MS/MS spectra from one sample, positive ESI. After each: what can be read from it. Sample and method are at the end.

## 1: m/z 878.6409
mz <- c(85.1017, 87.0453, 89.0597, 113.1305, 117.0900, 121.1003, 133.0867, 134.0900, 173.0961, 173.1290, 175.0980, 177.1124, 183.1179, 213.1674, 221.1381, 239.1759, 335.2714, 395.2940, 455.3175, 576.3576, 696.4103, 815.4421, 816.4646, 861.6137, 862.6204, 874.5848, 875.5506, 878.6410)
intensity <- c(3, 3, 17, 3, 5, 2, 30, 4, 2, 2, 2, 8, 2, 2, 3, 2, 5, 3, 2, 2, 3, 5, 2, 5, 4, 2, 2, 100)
ann <- c("C6H13+", NA, "C4H9O2+", NA, "C6H13O2+", "C9H13+", NA, NA, "C12H13O+", NA, NA, NA, NA, NA, "C10H21O5+", NA, "C25H35+", "C27H39O2+", NA, "C25H54NO13+", NA, NA, NA, "C43H89O16+ (loss of NH3)", NA, NA, NA, "precursor")
Call: Ion formula probably C43H92NO16+. Retention time: 6.6 min.
Candidates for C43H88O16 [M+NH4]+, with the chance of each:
  CCCCCCCCCCCCCOCCOCCOCCOCCOCCOCCOCCOCCOCCOCCOCCOCCOCCOCCOCCO: 0.29
  not listed: 0.71

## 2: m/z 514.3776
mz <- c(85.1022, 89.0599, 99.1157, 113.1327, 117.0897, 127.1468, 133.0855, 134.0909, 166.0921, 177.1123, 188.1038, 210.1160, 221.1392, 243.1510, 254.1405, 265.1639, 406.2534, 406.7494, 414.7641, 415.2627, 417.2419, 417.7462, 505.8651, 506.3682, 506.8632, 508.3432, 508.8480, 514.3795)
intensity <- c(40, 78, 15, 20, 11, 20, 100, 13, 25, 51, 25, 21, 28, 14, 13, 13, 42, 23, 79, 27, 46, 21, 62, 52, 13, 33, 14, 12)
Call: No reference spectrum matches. No confident formula. Fragments with one fitting formula: 113.1327 C8H17+, 99.1157 C7H15+, 89.0599 C4H9O2+. Often a marker: 89.0599 (polyethylene glycol unit); isomers are possible. Retention time: 6.6 min.

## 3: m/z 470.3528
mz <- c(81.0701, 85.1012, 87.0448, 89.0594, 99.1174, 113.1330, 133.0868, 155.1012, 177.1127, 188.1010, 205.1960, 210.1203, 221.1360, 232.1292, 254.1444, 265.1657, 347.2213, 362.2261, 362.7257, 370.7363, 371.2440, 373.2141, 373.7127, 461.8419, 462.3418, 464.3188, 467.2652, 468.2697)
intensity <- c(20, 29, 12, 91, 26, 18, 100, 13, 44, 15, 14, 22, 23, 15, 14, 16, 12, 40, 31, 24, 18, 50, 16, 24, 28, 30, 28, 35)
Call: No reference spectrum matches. No confident formula. Fragments with one fitting formula: 113.1330 C8H17+, 99.1174 C7H15+, 89.0594 C4H9O2+, 87.0448 C4H7O2+, 85.1012 C6H13+, 81.0701 C6H9+. Often a marker: 89.0594 (polyethylene glycol unit); isomers are possible. Retention time: 6.6 min.

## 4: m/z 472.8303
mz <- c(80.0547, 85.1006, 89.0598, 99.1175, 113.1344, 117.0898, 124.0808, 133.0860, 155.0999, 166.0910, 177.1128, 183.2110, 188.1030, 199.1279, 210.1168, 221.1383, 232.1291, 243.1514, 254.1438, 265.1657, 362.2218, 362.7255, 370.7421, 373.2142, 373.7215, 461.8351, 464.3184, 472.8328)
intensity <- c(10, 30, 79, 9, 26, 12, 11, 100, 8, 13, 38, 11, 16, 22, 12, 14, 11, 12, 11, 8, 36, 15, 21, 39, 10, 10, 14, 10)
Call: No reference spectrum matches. No confident formula. Fragments with one fitting formula: 99.1175 C7H15+, 89.0598 C4H9O2+, 85.1006 C6H13+. Often a marker: 89.0598 (polyethylene glycol unit); isomers are possible. Retention time: 6.6 min.

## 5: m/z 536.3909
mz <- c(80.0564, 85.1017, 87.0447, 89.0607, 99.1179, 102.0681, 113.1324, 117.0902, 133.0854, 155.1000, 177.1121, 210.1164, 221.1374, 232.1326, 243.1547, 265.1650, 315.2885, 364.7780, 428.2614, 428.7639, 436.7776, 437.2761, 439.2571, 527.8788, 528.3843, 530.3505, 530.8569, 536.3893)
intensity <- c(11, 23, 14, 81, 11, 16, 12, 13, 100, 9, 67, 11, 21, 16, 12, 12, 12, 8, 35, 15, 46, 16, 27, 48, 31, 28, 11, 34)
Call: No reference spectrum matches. No confident formula. Fragments with one fitting formula: 113.1324 C8H17+, 87.0447 C4H7O2+, 85.1017 C6H13+. Retention time: 6.6 min.

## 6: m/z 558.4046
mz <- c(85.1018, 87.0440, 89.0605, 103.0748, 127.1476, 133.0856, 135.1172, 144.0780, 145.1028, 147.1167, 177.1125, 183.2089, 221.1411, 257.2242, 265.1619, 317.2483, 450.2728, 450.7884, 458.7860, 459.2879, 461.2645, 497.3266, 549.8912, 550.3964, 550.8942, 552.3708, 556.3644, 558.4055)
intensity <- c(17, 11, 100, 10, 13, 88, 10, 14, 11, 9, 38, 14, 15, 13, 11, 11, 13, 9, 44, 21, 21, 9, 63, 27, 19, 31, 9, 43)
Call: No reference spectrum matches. No confident formula. Fragments with one fitting formula: 147.1167 C11H15+, 135.1172 C10H15+, 127.1476 C9H19+, 89.0605 C4H9O2+, 87.0440 C4H7O2+, 85.1018 C6H13+. Often a marker: 89.0605 (polyethylene glycol unit); isomers are possible. Retention time: 6.6 min.

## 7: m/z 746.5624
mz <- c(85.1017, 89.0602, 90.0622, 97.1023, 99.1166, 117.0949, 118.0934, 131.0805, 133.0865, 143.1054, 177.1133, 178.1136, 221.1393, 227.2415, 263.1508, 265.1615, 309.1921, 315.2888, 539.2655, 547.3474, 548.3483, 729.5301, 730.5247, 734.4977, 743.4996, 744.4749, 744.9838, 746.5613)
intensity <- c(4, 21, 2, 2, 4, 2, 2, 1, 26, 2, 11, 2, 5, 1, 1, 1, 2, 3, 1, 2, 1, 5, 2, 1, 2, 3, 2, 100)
ann <- c("C6H13+", "C4H9O2+", NA, NA, "C7H15+", NA, NA, NA, NA, "C8H15O2+", NA, NA, "C13H19NO2+•", NA, NA, NA, NA, "C19H39O3+", NA, NA, NA, "C37H77O13+ (loss of NH3)", NA, NA, NA, NA, NA, "precursor")
Call: Likely formula C37H76O13 ([M+NH4]+, ion C37H80NO13+). Retention time: 6.6 min.
Candidates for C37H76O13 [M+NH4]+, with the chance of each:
  CCCCCCCCCCCCCOCCOCCOCCOCCOCCOCCOCCOCCOCCOCCOCCOCCO: 0.20
  not listed: 0.80

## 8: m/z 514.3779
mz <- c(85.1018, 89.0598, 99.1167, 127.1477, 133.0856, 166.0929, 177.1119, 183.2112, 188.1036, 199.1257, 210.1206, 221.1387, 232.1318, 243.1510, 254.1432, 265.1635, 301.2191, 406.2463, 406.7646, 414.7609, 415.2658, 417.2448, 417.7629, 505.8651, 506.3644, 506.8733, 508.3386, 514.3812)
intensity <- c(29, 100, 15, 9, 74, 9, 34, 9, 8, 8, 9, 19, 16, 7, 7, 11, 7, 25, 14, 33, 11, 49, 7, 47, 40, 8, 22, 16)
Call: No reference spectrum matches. No confident formula. Fragments with one fitting formula: 127.1477 C9H19+, 99.1167 C7H15+, 89.0598 C4H9O2+, 85.1018 C6H13+. Often a marker: 89.0598 (polyethylene glycol unit); isomers are possible. Retention time: 6.6 min.

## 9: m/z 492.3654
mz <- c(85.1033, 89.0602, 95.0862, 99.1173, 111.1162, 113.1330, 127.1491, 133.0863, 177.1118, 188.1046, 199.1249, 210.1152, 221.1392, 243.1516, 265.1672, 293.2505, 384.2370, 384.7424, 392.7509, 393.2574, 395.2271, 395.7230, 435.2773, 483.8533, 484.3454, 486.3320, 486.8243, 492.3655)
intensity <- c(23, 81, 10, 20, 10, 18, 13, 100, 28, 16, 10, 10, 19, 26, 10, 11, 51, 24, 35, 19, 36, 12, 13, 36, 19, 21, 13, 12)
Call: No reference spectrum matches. No confident formula. Fragments with one fitting formula: 113.1330 C8H17+, 111.1162 C8H15+, 99.1173 C7H15+, 95.0862 C7H11+, 89.0602 C4H9O2+. Often a marker: 89.0602 (polyethylene glycol unit); isomers are possible. Retention time: 6.6 min.

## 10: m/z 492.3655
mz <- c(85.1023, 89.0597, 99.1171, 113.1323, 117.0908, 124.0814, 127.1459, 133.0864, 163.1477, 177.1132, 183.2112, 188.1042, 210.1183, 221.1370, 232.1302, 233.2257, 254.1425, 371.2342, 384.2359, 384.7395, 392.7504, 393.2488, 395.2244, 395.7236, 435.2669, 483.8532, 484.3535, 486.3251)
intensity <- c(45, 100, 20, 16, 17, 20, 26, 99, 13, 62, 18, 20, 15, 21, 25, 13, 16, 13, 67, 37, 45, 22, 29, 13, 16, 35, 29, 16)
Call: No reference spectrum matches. No confident formula. Fragments with one fitting formula: 163.1477 C12H19+, 113.1323 C8H17+, 99.1171 C7H15+, 89.0597 C4H9O2+. Often a marker: 89.0597 (polyethylene glycol unit); isomers are possible. Retention time: 6.6 min.

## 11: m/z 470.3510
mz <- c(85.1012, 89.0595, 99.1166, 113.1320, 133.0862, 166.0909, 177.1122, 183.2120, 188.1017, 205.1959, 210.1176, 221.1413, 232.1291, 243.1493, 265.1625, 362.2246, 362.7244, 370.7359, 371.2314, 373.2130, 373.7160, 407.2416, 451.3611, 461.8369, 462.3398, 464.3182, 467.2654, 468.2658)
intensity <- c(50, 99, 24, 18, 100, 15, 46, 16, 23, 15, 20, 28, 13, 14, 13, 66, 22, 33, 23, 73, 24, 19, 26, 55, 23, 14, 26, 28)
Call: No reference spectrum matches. No confident formula. Fragments with one fitting formula: 113.1320 C8H17+, 99.1166 C7H15+, 89.0595 C4H9O2+, 85.1012 C6H13+. Often a marker: 89.0595 (polyethylene glycol unit); isomers are possible. Retention time: 6.7 min.

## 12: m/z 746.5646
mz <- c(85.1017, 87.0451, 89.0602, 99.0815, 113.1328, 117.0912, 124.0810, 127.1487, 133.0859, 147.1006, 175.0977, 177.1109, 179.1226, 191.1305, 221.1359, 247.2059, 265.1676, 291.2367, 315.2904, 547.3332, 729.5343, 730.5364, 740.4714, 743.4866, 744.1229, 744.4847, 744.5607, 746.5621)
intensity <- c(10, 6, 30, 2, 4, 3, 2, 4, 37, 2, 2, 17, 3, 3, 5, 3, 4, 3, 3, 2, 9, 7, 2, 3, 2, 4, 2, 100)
ann <- c("C6H13+", NA, "C4H9O2+", NA, "C8H17+", "C6H13O2+", NA, "C9H19+", NA, "C7H15O3+", NA, NA, NA, NA, NA, "C17H27O+", NA, NA, "C19H39O3+", "C24H51O13+ (loss of C13H29N)", "C37H77O13+ (loss of NH3)", NA, NA, NA, NA, NA, NA, "precursor")
Call: [M+NH4]+ of C37H76O13; a weak lead is CCCCCCCCCCCCCOCCOCCOCCOCCOCCOCCOCCOCCOCCOCCOCCOCCO or something close to it. Likely class: Organooxygen compounds. Retention time: 6.6 min.
Candidates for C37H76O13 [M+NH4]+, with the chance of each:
  CCCCCCCCCCCCCOCCOCCOCCOCCOCCOCCOCCOCCOCCOCCOCCOCCO: 0.38
  not listed: 0.62

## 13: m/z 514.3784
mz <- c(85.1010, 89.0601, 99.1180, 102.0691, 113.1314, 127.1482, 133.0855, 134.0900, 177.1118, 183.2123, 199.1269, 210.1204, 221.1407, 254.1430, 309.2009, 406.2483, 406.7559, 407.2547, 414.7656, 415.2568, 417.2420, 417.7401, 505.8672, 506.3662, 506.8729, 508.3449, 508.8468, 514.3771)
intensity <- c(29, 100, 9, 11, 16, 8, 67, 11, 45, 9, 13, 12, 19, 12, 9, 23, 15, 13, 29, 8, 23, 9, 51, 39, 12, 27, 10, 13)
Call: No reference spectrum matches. No confident formula. Fragments with one fitting formula: 127.1482 C9H19+, 113.1314 C8H17+, 89.0601 C4H9O2+, 85.1010 C6H13+. Often a marker: 89.0601 (polyethylene glycol unit); isomers are possible. Retention time: 6.6 min.

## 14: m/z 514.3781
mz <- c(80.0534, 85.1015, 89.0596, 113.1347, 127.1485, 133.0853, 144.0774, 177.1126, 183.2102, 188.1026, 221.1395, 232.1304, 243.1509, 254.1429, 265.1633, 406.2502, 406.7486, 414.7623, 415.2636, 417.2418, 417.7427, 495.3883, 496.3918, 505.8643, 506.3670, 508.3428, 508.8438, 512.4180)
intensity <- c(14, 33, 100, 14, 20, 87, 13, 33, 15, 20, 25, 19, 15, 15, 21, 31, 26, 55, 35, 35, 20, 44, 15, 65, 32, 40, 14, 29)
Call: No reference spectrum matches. No confident formula. Fragments with one fitting formula: 127.1485 C9H19+, 89.0596 C4H9O2+, 85.1015 C6H13+. Often a marker: 89.0596 (polyethylene glycol unit); isomers are possible. Retention time: 6.7 min.

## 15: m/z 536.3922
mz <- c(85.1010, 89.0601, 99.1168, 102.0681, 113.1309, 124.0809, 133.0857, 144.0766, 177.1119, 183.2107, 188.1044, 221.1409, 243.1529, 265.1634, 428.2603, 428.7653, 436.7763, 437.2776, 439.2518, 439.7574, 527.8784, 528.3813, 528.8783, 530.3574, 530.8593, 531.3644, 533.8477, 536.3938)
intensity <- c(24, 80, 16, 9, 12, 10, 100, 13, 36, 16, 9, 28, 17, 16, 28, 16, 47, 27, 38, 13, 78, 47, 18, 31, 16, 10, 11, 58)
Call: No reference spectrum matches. No confident formula. Fragments with one fitting formula: 99.1168 C7H15+, 89.0601 C4H9O2+, 85.1010 C6H13+. Often a marker: 89.0601 (polyethylene glycol unit); isomers are possible. Retention time: 6.6 min.

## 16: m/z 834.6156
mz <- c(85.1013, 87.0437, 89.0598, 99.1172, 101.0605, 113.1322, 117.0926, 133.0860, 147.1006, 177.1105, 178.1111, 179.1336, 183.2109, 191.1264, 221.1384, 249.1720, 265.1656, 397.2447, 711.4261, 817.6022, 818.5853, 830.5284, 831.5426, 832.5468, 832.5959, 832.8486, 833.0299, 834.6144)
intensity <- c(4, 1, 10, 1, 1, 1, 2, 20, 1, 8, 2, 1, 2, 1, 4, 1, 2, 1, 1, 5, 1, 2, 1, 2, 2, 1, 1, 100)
ann <- c("C6H13+", "C4H7O2+", "C4H9O2+", "C7H15+", "C5H9O2+", "C8H17+", NA, NA, "C7H15O3+", NA, NA, NA, "C13H27+", "C9H19O4+", "C10H21O5+", NA, "C12H25O6+", NA, NA, NA, "C40H84NO15+ (loss of CH4)", NA, NA, NA, NA, NA, NA, "precursor")
Call: Ion formula probably C41H88NO15+. This scan alone may not settle the call. Retention time: 6.6 min.
Candidates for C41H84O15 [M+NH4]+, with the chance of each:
  CCCCCCCCCCCCCOCCOCCOCCOCCOCCOCCOCCOCCOCCOCCOCCOCCOCCOCCO: 0.17
  not listed: 0.83

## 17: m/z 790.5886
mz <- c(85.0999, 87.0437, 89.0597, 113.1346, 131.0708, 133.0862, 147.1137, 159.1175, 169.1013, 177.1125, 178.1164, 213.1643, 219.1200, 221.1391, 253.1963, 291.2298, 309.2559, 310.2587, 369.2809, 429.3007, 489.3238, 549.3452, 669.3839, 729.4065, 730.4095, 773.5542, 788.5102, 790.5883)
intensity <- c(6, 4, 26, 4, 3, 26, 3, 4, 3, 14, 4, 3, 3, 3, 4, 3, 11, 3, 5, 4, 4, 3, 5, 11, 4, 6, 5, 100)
ann <- c(NA, "C4H7O2+", "C4H9O2+", NA, "C6H11O3+", NA, NA, "C12H15+", "C13H13+", NA, NA, "C16H21+", NA, "C10H21O5+", NA, "C19H31O2+", "C23H33+", NA, NA, "C27H41O4+", NA, NA, NA, NA, NA, NA, NA, "precursor")
Call: Ion formula probably C39H84NO14+. Retention time: 6.6 min.
Candidates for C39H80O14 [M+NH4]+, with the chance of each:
  CCCCCCCCCCCCCOCCOCCOCCOCCOCCOCCOCCOCCOCCOCCOCCOCCOCCO: 0.15
  not listed: 0.85

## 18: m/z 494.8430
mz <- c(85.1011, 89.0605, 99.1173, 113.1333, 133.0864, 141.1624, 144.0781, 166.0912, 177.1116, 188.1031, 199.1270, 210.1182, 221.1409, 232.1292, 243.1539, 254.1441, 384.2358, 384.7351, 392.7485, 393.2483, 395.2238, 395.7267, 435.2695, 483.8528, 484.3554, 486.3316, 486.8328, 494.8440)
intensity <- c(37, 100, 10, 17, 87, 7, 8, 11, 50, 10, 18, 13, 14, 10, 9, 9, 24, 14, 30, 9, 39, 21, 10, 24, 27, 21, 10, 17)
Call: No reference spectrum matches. No confident formula. Fragments with one fitting formula: 99.1173 C7H15+, 89.0605 C4H9O2+, 85.1011 C6H13+. Often a marker: 89.0605 (polyethylene glycol unit); isomers are possible. Retention time: 6.6 min.

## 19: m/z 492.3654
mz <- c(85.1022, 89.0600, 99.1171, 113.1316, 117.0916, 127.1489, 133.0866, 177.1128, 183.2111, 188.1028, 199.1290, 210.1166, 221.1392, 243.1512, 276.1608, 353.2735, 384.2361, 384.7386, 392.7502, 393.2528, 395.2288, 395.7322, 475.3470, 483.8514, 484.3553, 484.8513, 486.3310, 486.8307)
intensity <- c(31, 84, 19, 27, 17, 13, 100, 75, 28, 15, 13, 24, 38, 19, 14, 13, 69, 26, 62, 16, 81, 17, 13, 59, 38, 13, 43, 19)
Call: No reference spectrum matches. No confident formula. Fragments with one fitting formula: 117.0916 C6H13O2+, 113.1316 C8H17+, 99.1171 C7H15+, 89.0600 C4H9O2+. Often a marker: 89.0600 (polyethylene glycol unit); isomers are possible. Retention time: 6.6 min.

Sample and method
Source: Homo sapiens
MS platform: maXis impact HD
Method: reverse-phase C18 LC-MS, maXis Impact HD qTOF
Extract: 90% ethanol-water
Material: stool (fecal swab)
Project: American Gut Phase 1 - Metabolomics
MassIVE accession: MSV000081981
